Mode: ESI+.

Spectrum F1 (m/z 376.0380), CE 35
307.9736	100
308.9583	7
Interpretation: [M+H]+ of C15H16Cl3N3O2, probably Prochloraz, CCCN(CCOc1c(Cl)cc(Cl)cc1Cl)C(=O)n1ccnc1. This scan alone may not settle the call. Retention time: 860 s.
Peak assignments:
- 307.9736 C10H9Cl3N3O2+ (loss of C5H8)
Ranked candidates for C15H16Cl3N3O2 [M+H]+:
- 0.83 Prochloraz, CCCN(CCOc1c(Cl)cc(Cl)cc1Cl)C(=O)n1ccnc1
- 0.17 something else

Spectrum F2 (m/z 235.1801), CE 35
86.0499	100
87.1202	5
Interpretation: Best ion formula, uncertain: C14H23N2O+. Much of the strong signal is not assigned to this ion. Retention time: 861 s.

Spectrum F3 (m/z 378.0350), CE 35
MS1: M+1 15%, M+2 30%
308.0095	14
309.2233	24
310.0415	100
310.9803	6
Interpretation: [M+H]+ of C15H16Cl3N3O2; best candidate, uncertain: Prochloraz, CCCN(CCOc1c(Cl)cc(Cl)cc1Cl)C(=O)n1ccnc1. What was isolated is the M+2 isotope of that ion. Retention time: 865 s.

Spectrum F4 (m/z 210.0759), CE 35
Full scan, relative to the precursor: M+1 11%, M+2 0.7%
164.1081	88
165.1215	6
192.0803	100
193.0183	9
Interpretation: Best ion formula, uncertain: C10H12NO4+. This scan alone may not settle the call. Much of the strong signal is not assigned to this ion. Retention time: 873 s.

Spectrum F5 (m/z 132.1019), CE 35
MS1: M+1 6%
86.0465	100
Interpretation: Best ion formula, uncertain: C6H14NO2+. Much of the strong signal is not assigned to this ion. Retention time: 884 s.

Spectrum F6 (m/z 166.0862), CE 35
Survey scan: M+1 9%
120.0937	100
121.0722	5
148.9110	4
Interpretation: Composition C9H12NO2+; not identified further. This scan alone may not settle the call. Retention time: 892 s.

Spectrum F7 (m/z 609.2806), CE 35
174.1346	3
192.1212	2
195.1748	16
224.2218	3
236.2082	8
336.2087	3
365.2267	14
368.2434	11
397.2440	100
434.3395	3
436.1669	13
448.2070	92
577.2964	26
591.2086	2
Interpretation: Best ion formula, uncertain: C33H41N2O9+. This scan alone may not settle the call. Retention time: 898 s.
Peak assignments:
- 195.1748 C13H23O+
- 368.2434 C20H34NO5+

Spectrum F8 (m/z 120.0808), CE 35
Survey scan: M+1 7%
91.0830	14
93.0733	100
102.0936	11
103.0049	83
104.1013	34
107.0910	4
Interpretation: Best ion formula, uncertain: C8H10N+. Possibly formed in the source. Much of the strong signal is not assigned to this ion. Retention time: 899 s.

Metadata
Species named by the depositors: Cucurbita maxima
Mass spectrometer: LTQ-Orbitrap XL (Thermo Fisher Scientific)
Run details: tissue: fruit; treatment: raw; isolate: KDRI2022_SE67_CM0001; organism: Cucurbita maxima
Dataset: LC-MS analysis of boiled squash
Accession: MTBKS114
